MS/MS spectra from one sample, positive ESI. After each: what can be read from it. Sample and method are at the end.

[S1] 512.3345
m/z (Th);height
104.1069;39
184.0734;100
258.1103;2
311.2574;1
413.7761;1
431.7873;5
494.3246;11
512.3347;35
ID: Tentatively the lipid LPC 16:0;O (C24H50NO8P, [M+H]+). Confidence 0.99. RT 224 s.
Annotated peaks: 512.3347: C24H51NO8P+ precursor; 494.3246: C24H49NO7P+; 184.0734: C5H15NO4P+; 104.1069: C5H14NO+

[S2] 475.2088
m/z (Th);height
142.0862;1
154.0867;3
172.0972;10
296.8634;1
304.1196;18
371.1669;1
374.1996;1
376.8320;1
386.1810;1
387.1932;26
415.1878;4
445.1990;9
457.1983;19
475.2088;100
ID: Tentative composition C25H27N6O4+. Confidence 0.56. RT 189 s.
Annotated peaks: 475.2088: C25H27N6O4+ precursor; 457.1983: C25H25N6O3+; 445.1990: C24H25N6O3+; 415.1878: C23H23N6O2+; 387.1932: C22H23N6O+; 386.1810: C19H24N5O4+; 304.1196: C17H14N5O+; 172.0972: C8H14NO3+; 154.0867: C8H12NO2+
Ranked candidates for C25H26N6O4 [M+H]+: CCC(=O)NCC(CCC(=O)O)n1nc(-c2ccc(Oc3ccccc3)cc2)c2c(N)ncnc21 (in silico), p=8%; C=CC(=O)NCC(C(O)CCO)n1nc(-c2ccc(Oc3ccccc3)cc2)c2c(N)ncnc21 (in silico), p=6%; not listed, p=86%

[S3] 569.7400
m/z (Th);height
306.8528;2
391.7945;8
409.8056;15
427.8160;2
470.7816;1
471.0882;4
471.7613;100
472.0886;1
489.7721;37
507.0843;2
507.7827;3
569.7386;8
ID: Likely inorganic or metal-containing ion. Confidence 0.80. RT 206 s.

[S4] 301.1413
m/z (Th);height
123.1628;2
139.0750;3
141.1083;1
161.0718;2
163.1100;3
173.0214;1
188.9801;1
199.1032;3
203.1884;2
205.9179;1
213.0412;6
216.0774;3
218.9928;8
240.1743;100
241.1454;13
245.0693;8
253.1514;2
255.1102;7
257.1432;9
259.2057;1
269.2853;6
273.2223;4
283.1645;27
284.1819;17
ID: Composition C16H22NaO4+; not identified further. Another ion of the same compound would help confirm this. Some main peaks are unassigned, so the spectrum may be mixed. RT 163 s.

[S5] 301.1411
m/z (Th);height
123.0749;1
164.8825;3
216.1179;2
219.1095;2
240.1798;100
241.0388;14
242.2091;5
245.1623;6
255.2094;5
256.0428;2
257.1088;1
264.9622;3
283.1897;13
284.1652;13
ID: Tentative composition C16H22NaO4+. A better scan would help confirm this. Some main peaks are unassigned, so the spectrum may be mixed. RT 172 s.

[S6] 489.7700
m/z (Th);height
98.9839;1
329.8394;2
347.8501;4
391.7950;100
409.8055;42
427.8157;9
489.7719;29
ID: Likely inorganic or metal-containing ion. Confidence 0.80. RT 207 s.

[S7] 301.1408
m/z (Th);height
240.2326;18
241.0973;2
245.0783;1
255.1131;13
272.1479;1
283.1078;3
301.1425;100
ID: Composition C16H22NaO4+; not identified further. Another ion of the same compound would help confirm this. RT 154 s.

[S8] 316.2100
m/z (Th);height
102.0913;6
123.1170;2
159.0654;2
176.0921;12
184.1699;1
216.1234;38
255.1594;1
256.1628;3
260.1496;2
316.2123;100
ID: [M+H]+ of C16H29NO5; best candidate, uncertain: COC(=O)CCC(=O)OCCN1C(C)(C)CC(O)CC1(C)C. Confidence 0.64. RT 186 s.
Annotated peaks: 316.2123: C16H30NO5+ precursor; 260.1496: C12H22NO5+; 216.1234: C10H18NO4+; 176.0921: C7H14NO4+; 159.0654: C7H11O4+; 123.1170: C9H15+; 102.0913: C5H12NO+
Ranked candidates for C16H29NO5 [M+H]+: COC(=O)CCC(=O)OCCN1C(C)(C)CC(O)CC1(C)C, p=64%; C=C(CC(=O)OC)OOCCN1C(C)(C)CC(O)CC1(C)C, p=6%; COC(=O)CCC(=O)OCCN1C(C)(C)CCC(O)C1(C)C, p=3%; not listed, p=27%

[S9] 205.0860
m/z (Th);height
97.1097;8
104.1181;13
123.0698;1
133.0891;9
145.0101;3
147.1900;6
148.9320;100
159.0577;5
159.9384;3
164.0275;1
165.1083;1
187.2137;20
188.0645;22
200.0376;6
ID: Tentative composition C12H13O3+. A better scan would help confirm this. Some main peaks are unassigned, so the spectrum may be mixed. RT 186 s.

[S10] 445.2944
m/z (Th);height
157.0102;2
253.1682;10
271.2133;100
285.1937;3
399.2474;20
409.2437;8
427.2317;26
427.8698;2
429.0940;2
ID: Composition C27H41O5+; not identified further. A better scan would help confirm this. Some main peaks are unassigned, so the spectrum may be mixed. RT 220 s.

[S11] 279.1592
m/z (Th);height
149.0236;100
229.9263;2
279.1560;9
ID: C16H23O4+; most likely C16H22O4 as [M+H]+. No structure assigned. Confidence 0.77. RT 172 s.
Annotated peaks: 279.1560: C16H23O4+ precursor; 149.0236: C8H5O3+
Ranked candidates for C16H22O4 [M+H]+: Dibutyl phthalate, CCCCOC(=O)c1ccccc1C(=O)OCCCC, p=27%; Diisobutyl phthalate, CC(C)COC(=O)c1ccccc1C(=O)OCC(C)C, p=5%; Octyl hydrogen phthalate, CCCCCCCCOC(=O)c1ccccc1C(=O)O, p=5%; not listed, p=63%

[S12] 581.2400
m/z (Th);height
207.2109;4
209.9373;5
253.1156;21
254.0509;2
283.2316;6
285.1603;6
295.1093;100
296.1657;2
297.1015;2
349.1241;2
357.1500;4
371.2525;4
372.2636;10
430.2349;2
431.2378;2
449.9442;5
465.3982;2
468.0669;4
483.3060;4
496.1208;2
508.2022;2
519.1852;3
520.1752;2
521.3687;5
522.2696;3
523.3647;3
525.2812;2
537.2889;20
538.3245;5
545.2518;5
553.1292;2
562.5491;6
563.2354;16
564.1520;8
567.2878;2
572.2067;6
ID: Tentative composition C33H33N4O6+. A better scan would help confirm this. RT 151 s.

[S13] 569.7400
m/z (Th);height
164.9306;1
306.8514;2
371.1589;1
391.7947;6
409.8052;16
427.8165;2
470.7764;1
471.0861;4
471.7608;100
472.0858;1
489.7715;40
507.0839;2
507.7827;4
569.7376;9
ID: Likely inorganic or metal-containing ion. Confidence 0.80. RT 221 s.

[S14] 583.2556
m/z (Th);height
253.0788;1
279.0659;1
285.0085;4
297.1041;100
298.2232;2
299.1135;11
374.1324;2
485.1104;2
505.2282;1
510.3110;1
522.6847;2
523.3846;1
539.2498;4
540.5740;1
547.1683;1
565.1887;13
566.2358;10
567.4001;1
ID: Tentative composition C33H35N4O6+. A better scan would help confirm this. RT 154 s.

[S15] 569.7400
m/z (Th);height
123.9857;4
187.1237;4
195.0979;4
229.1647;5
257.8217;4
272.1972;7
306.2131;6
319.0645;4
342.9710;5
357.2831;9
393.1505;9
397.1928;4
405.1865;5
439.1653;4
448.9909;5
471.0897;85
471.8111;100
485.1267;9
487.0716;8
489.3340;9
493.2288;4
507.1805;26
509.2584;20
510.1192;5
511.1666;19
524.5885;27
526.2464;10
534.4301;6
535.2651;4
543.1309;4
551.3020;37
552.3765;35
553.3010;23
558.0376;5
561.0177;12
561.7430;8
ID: Likely inorganic or metal-containing ion. A better scan would help confirm this. Confidence 0.78. RT 207 s.

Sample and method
Source: Homo sapiens
Acquired on: LTQ Velos ETD
Material: blood plasma
Clinical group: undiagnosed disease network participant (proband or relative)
Method: LC-MS/MS lipidomics, positive mode
Data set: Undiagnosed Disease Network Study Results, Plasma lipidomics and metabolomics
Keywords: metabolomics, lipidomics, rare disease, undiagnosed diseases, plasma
